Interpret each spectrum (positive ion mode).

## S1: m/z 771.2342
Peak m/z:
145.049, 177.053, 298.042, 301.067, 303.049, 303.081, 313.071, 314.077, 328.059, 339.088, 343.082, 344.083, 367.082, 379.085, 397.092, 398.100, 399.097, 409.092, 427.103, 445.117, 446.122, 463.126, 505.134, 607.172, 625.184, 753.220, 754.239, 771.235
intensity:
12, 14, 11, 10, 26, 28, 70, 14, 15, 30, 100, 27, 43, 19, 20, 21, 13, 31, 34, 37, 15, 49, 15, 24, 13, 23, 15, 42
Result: [M+H]+ of C34H42O20; a weak lead is 7-O-[alpha-rhamnosyl-(1->2)-glucosyl]isoscoparin, COc1cc(-c2cc(=O)c3c(O)c(C4OC(CO)C(O)C(O)C4O)c(OC4OC(CO)C(O)C(O)C4OC4OC(C)C(O)C(O)C4O)cc3o2)ccc1O or something close to it. Class: Flavonoids. Estimated probability 0.52. RT 2.2 min.
Peak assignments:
- m/z 145.049 C6H9O4+
- m/z 177.053 C10H9O3+
- m/z 301.067 C16H13O6+
- m/z 303.049 C15H11O7+
- m/z 313.071 C17H13O6+
- m/z 343.082 C18H15O7+
- m/z 379.085 C14H19O12+
- m/z 445.117 C15H25O15+
- m/z 607.172 C21H35O20+
- m/z 625.184 C32H33O13+
- m/z 753.220 C34H41O19+ (H2O lost)
- m/z 771.235 precursor

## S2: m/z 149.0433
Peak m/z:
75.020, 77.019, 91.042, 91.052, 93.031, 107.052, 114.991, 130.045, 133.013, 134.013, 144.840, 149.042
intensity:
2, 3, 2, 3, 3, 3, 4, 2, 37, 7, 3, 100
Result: Likely formula C5H8O5 ([M+H]+, ion C5H9O5+). This scan alone may not settle the call. Estimated probability 0.71. RT 2.4 min.
Peak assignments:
- m/z 133.013 C4H5O5+ (CH4 lost)
- m/z 149.042 precursor
Candidates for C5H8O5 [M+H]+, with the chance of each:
- 0.22 Ribono-1,4-lactone, O=C1OC(CO)C(O)C1O
- 0.78 something else

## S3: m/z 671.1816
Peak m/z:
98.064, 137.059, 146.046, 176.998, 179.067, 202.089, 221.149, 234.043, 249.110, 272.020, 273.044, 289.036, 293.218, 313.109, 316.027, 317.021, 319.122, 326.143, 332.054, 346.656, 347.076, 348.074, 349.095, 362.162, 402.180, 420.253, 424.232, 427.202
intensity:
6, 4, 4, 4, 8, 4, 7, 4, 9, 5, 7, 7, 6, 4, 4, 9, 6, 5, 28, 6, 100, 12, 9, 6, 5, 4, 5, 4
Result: Likely formula C29H34O18 ([M+H]+, ion C29H35O18+). Estimated probability 0.76. RT 2.4 min.
Peak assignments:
- m/z 137.059 C8H9O2+
- m/z 249.110 C14H17O4+
- m/z 273.044 C7H13O11+
- m/z 289.036 C7H13O12+
- m/z 319.122 C10H23O11+
- m/z 347.076 C17H15O8+
- m/z 349.095 C10H21O13+

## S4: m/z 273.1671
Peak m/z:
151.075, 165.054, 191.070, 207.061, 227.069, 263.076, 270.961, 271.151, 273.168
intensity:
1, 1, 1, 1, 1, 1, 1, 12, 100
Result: The ion is C12H26NaO5+. This ion alone may not settle the call. RT 2.3 min.

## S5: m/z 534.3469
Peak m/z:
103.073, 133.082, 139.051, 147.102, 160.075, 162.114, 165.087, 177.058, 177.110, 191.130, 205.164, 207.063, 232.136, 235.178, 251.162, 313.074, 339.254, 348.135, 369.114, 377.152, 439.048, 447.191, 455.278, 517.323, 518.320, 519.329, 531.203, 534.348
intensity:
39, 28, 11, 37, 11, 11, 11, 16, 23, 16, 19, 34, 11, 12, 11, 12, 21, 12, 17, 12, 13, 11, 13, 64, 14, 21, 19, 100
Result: Best ion formula, uncertain: C23H52NO12+. RT 2.5 min.

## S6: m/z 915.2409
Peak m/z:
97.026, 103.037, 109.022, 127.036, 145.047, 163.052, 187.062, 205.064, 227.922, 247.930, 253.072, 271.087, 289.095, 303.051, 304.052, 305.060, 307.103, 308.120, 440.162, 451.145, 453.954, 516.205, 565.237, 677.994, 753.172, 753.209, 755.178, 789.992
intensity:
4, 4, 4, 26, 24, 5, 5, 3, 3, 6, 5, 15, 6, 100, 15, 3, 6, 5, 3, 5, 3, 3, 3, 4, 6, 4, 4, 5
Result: Best ion formula, uncertain: C39H47O25+. Estimated probability 0.72. RT 2.5 min.
Peak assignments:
- m/z 103.037 C4H7O3+
- m/z 145.047 C6H9O4+
- m/z 253.072 C12H13O6+
- m/z 303.051 C15H11O7+
- m/z 307.103 C12H19O9+
- m/z 753.172 C29H37O23+
- m/z 753.209 C30H41O22+

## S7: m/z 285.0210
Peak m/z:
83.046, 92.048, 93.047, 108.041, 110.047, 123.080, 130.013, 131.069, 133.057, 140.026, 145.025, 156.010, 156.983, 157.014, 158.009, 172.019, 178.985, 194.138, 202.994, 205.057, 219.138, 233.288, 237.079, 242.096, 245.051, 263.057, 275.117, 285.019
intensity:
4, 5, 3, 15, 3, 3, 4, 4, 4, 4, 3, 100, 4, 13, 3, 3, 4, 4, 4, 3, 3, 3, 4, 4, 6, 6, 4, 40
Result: Tentatively Sulfaclozine, Nc1ccc(S(=O)(=O)Nc2cncc(Cl)n2)cc1 (C10H9ClN4O2S, [M+H]+). Class: Benzene and substituted derivatives. Estimated probability 0.58. RT 2.3 min.
Peak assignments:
- m/z 92.048 C6H6N+
- m/z 156.010 C6H6NO2S+
- m/z 156.983 C2H6ClN2O2S+
- m/z 285.019 precursor
Candidates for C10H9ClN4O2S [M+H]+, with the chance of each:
- 0.58 Sulfaclozine, Nc1ccc(S(=O)(=O)Nc2cncc(Cl)n2)cc1
- 0.34 Sulfachloropyridazine, Nc1ccc(S(=O)(=O)Nc2ccc(Cl)nn2)cc1
- 0.04 sulfachlorpyrazine, Nc1ccc(S(=O)(=O)Nc2cnc(Cl)cn2)cc1
- 0.04 something else

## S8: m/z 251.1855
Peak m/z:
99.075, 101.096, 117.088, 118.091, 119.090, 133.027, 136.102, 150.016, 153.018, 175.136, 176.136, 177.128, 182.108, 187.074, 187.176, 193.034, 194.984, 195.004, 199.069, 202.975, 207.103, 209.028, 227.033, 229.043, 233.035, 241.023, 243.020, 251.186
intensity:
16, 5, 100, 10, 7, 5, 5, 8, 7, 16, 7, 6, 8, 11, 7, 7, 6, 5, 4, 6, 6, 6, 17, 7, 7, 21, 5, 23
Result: Best ion formula, uncertain: C12H27O5+. This scan alone may not settle the call. Some main peaks are unassigned, so the spectrum may be mixed. RT 2.4 min.

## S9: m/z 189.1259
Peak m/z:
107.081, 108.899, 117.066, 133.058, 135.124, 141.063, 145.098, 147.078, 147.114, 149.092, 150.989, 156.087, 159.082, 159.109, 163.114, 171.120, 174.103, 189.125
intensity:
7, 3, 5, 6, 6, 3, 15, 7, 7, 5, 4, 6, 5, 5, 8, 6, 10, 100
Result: The ion is C13H17O+. This scan alone may not settle the call. RT 2.2 min.

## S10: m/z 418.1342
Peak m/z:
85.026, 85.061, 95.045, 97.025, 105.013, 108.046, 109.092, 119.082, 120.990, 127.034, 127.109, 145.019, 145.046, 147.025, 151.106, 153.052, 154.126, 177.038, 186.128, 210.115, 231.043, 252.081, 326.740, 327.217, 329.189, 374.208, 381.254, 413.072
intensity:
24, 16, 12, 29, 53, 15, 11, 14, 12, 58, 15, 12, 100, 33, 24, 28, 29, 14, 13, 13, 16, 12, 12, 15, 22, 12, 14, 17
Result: Best ion formula, uncertain: C17H24NO11+. This scan alone may not settle the call. Some main peaks are unassigned, so the spectrum may be mixed. RT 2.4 min.

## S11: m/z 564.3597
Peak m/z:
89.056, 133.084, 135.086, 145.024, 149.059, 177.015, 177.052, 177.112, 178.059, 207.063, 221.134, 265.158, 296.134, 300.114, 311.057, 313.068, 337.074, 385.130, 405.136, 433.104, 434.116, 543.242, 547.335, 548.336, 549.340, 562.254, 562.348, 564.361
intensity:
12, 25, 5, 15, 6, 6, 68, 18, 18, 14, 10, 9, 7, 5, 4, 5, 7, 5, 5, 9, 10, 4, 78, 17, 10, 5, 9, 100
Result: Likely dodecaethylene glycol, OCCOCCOCCOCCOCCOCCOCCOCCOCCOCCOCCOCCO (C24H50O13, [M+NH4]+). This scan alone may not settle the call. Estimated probability 0.78. RT 2.4 min.
Peak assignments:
- m/z 133.084 C6H13O3+
- m/z 149.059 C9H9O2+
- m/z 177.052 C10H9O3+
- m/z 177.112 C8H17O4+
- m/z 207.063 C11H11O4+
- m/z 265.158 C19H21O+
- m/z 296.134 C11H22NO8+
- m/z 547.335 C24H51O13+ (NH3 lost)
- m/z 564.361 precursor
Candidates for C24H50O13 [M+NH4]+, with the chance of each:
- 0.78 dodecaethylene glycol, OCCOCCOCCOCCOCCOCCOCCOCCOCCOCCOCCOCCO
- 0.22 something else

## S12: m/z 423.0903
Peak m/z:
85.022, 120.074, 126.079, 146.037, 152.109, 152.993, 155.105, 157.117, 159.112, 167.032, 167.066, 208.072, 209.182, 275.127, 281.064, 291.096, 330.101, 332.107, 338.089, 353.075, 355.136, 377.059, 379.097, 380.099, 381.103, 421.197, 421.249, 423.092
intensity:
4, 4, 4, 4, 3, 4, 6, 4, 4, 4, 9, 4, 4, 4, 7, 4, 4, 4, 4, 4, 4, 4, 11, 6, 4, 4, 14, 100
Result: Best ion formula, uncertain: C17H20NaO11+. This scan alone may not settle the call. RT 2.4 min.

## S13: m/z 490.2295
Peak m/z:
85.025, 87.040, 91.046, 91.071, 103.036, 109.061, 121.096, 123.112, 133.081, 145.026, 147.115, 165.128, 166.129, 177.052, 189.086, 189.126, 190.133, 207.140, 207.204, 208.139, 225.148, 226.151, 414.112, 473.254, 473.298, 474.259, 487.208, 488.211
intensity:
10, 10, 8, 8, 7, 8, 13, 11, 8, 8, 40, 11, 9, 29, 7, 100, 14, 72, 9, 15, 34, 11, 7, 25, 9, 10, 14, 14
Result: Best ion formula, uncertain: C22H36NO11+. RT 2.2 min.

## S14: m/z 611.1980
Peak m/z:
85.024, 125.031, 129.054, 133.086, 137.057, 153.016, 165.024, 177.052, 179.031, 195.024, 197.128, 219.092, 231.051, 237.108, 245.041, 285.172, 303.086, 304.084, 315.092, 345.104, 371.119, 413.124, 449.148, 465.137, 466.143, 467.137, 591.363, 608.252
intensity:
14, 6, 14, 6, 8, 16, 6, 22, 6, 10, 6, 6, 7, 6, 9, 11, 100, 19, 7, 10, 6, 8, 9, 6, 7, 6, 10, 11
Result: Likely Hesperidin, COc1ccc(C2CC(=O)c3c(O)cc(OC4OC(COC5OC(C)C(O)C(O)C5O)C(O)C(O)C4O)cc3O2)cc1O or a close isomer (C28H34O15, [M+H]+). Class: Flavonoids. Estimated probability 0.89. RT 2.2 min.
Peak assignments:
- m/z 129.054 C6H9O3+
- m/z 133.086 C6H13O3+
- m/z 231.051 C9H11O7+
- m/z 303.086 C16H15O6+
- m/z 315.092 C10H19O11+
- m/z 345.104 C11H21O12+
- m/z 371.119 C13H23O12+
- m/z 465.137 C22H25O11+
Candidates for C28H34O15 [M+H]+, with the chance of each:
- 0.26 Hesperidin, COc1ccc(C2CC(=O)c3c(O)cc(OC4OC(COC5OC(C)C(O)C(O)C5O)C(O)C(O)C4O)cc3O2)cc1O
- 0.08 Neohesperidin, COc1ccc(C2CC(=O)c3c(O)cc(OC4OC(CO)C(O)C(O)C4OC4OC(C)C(O)C(O)C4O)cc3O2)cc1O
- 0.08 Clematin, COc1cc(C2CC(=O)c3c(O)cc(OC4OC(COC5OC(C)C(O)C(O)C5O)C(O)C(O)C4O)cc3O2)ccc1O
- 0.06 COc1ccc(C2CC(=O)c3c(O)cc(OC4OC(C)C(O)C(O)C4OC4OC(CO)C(O)C(O)C4O)cc3O2)cc1O
- 0.04 COc1cc(O)cc(C2CC(=O)c3c(O)cc(OC4OC(CO)C(O)C(O)C4OC4OC(C)C(O)C(O)C4O)cc3O2)c1
- 0.48 something else

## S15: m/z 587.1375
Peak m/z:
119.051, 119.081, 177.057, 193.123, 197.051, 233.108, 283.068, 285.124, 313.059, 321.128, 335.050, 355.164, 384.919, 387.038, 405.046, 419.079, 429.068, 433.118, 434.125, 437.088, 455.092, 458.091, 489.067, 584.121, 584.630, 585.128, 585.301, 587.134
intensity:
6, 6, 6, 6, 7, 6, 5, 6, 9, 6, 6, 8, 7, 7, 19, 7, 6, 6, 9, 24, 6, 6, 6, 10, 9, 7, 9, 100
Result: Best ion formula, uncertain: C26H28NaO14+. Estimated probability 0.73. RT 2.3 min.
Peak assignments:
- m/z 193.123 C12H17O2+
- m/z 335.050 C17H12NaO6+
- m/z 405.046 C18H13O11+
- m/z 429.068 C17H17O13+
- m/z 455.092 C21H20NaO10+
- m/z 489.067 C22H17O13+ (C4H11NaO lost)

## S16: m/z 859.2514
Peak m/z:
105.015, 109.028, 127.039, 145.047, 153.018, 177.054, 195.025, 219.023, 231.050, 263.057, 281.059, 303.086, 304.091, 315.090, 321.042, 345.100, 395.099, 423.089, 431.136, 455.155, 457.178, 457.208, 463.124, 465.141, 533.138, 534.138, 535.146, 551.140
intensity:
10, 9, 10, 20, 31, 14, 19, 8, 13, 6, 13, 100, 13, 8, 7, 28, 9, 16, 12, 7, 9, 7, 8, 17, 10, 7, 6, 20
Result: Best ion formula, uncertain: C37H47O23+. Class: Flavonoids. Estimated probability 0.82. RT 2.5 min.
Peak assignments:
- m/z 109.028 C6H5O2+
- m/z 127.039 C6H7O3+
- m/z 153.018 C7H5O4+
- m/z 177.054 C10H9O3+
- m/z 231.050 C9H11O7+
- m/z 303.086 C16H15O6+
- m/z 315.090 C10H19O11+
- m/z 321.042 C11H13O11+
- m/z 345.100 C11H21O12+
- m/z 423.089 C19H19O11+
- m/z 457.178 C32H25O3+
- m/z 457.208 C22H33O10+

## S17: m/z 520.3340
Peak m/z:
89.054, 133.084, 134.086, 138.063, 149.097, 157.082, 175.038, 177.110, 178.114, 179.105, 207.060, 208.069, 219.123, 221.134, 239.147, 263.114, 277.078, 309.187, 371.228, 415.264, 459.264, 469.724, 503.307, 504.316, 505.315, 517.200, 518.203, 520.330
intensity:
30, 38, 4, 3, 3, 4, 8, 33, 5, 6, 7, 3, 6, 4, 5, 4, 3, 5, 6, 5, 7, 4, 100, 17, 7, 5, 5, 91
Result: Likely undecaethylene glycol, OCCOCCOCCOCCOCCOCCOCCOCCOCCOCCOCCO (C22H46O12, [M+NH4]+). This scan alone may not settle the call. Estimated probability 0.78. RT 2.3 min.
Peak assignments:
- m/z 133.084 C6H13O3+
- m/z 175.038 C10H7O3+
- m/z 177.110 C8H17O4+
- m/z 179.105 C11H15O2+
- m/z 219.123 C10H19O5+
- m/z 239.147 C10H23O6+
- m/z 371.228 C16H35O9+
- m/z 503.307 C22H47O12+ (NH3 lost)
- m/z 520.330 precursor
Candidates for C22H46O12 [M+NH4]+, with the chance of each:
- 0.78 undecaethylene glycol, OCCOCCOCCOCCOCCOCCOCCOCCOCCOCCOCCO
- 0.22 something else

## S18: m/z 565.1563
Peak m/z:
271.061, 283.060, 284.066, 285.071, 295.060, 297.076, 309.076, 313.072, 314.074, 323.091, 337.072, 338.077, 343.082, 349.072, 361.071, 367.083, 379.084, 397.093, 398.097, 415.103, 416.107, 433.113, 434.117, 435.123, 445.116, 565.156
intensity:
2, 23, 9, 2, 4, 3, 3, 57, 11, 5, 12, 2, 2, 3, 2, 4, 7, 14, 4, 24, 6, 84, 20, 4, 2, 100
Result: [M+H]+ of C26H28O14; a weak lead is O=c1cc(-c2ccc(O)cc2)oc2c(C3OC(CO)C(O)C(O)C3OC3OC(CO)C(O)C3O)c(O)cc(O)c12 or something close to it. Class: Flavonoids. Estimated probability 0.52. RT 2.3 min.
Peak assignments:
- m/z 283.060 C16H11O5+
- m/z 295.060 C17H11O5+
- m/z 313.072 C17H13O6+
- m/z 323.091 C19H15O5+
- m/z 379.084 C14H19O12+
- m/z 433.113 C21H21O10+
- m/z 565.156 precursor
Candidates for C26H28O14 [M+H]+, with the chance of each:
- 0.10 Isovitexin 2''-O-arabinoside, O=c1cc(-c2ccc(O)cc2)oc2cc(O)c(C3OC(CO)C(O)C(O)C3OC3OCC(O)C(O)C3O)c(O)c12
- 0.06 O=c1cc(-c2ccc(O)cc2)oc2c(C3OC(CO)C(O)C(O)C3OC3OCC(O)C(O)C3O)c(O)cc(O)c12
- 0.04 O=c1cc(-c2ccc(O)cc2)oc2c(C3OC(CO)C(O)C(O)C3OC3OC(CO)C(O)C3O)c(O)cc(O)c12
- 0.80 something else

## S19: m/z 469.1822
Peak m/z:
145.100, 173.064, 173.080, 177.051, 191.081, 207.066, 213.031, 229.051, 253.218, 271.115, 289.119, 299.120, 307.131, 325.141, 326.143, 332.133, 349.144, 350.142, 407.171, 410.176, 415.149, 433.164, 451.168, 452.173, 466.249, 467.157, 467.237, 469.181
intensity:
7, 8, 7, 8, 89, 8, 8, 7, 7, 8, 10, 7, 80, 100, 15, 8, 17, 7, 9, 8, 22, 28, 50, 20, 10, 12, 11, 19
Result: Neutral losses: H2O to 451.168, 3 H2O to 415.149, C6H10O5 to 307.131, C6H12O6 to 289.119. RT 2.4 min.

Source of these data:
Source: Citrus sinensis
Instrument: maXis 4G
This injection: extract: ethanol (100%); material: leaf
Study: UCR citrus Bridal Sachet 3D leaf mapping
